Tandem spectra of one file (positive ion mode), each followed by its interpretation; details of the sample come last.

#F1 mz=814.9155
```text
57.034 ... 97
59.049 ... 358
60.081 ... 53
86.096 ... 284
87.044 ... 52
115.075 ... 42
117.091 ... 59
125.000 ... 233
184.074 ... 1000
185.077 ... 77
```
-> Low-mass fragments fit 86.096 C5H12N+, 59.049 C3H7O+, 57.034 C3H5O+. Elutes at 253 s.

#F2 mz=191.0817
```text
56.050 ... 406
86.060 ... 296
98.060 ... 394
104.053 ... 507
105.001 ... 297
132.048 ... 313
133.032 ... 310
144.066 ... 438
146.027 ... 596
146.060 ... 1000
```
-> Best ion formula, uncertain: C10H11N2O2+. This ion alone may not settle the call. Some main peaks are unassigned, so the spectrum may be mixed. Elutes at 92 s.

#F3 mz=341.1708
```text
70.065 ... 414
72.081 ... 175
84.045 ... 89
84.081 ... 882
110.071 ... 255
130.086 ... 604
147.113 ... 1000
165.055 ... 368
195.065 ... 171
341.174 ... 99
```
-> Best ion formula, uncertain: C16H25N2O6+. Elutes at 33 s.

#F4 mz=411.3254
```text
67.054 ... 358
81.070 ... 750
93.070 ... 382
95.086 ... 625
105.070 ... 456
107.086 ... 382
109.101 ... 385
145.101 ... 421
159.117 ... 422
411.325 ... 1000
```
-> Low-mass fragments fit 105.070 C8H9+, 95.086 C7H11+, 81.070 C6H9+. Elutes at 178 s.

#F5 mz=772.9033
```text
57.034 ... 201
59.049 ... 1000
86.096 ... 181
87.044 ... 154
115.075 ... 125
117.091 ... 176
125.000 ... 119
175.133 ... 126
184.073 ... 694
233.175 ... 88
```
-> Low-mass fragments fit 86.096 C5H12N+, 59.049 C3H7O+, 57.034 C3H5O+. Elutes at 285 s.

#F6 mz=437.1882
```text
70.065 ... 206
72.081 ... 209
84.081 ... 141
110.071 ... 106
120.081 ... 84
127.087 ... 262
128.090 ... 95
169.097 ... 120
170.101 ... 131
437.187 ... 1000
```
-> Ranked ion formulas (unconfirmed): C16H29N4O10+, score 0.59. The first would be C16H28N4O10 as [M+H]+. Low-mass fragments fit 127.087 C6H11N2O+, 72.081 C4H10N+, 70.065 C4H8N+. Elutes at 50 s.

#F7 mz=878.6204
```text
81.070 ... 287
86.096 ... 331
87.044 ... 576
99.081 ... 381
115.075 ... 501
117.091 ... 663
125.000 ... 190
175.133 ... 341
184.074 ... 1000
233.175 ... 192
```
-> Low-mass fragments fit 117.091 C6H13O2+, 115.075 C6H11O2+, 87.044 C4H7O2+. Elutes at 251 s.

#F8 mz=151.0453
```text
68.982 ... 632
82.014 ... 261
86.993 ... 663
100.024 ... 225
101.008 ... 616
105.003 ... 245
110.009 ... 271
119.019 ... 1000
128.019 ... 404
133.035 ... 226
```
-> Neutral losses: H2O to 133.035, CH4O to 119.019, C2H6O to 105.003. Elutes at 20 s.

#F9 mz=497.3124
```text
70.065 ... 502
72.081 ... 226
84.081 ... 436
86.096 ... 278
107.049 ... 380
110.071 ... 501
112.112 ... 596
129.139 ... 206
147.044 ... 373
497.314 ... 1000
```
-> Main product ions: 147.044 C9H7O2+, 112.112 C7H14N+, 110.071 C5H8N3+, 107.049 C7H7O+, 84.081 C5H10N+, 70.065 C4H8N+. C28H41N4O4+; most likely C28H40N4O4 as [M+H]+. No structure assigned. Elutes at 137 s.
Structure candidates for C28H40N4O4 [M+H]+, most likely first: O=C1CC(c2ccc(O)cc2)NCCCNCCCCN(C(=O)CCc2ccc(O)cc2)CCCN1 (in silico), p=0.20; none of these, p=0.80

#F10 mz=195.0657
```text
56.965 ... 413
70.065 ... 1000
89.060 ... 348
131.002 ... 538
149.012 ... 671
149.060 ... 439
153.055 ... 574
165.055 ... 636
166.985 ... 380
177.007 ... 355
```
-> Neutral losses: CH2O to 165.055, C2H2O to 153.055, CH2O2 to 149.060. Low-mass fragments fit 153.055 C8H9O3+, 89.060 C4H9O2+. Elutes at 83 s.

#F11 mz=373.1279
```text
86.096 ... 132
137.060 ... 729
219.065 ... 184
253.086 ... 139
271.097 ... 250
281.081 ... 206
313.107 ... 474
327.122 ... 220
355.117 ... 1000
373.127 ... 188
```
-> Ranked ion formulas (unconfirmed): C12H25N2O9S+, score 0.17. Neutral losses: H2O to 355.117, CH2O2 to 327.122, C2H4O2 to 313.107. Low-mass fragments fit 86.096 C5H12N+. Elutes at 152 s.

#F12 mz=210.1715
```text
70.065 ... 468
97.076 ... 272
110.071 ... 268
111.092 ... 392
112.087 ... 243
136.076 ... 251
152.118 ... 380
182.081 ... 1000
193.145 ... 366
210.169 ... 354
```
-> Best ion formula, uncertain: C10H20N5+. Elutes at 327 s.

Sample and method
Organism: Mus musculus
MS platform: Q Exactive
Treatment: Trypanosoma cruzi infection
Time: 12 days post infection
Material: colon contents
Method: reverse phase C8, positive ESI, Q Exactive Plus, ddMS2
Study: Mice GIMap Large-Intestine Positive
MassIVE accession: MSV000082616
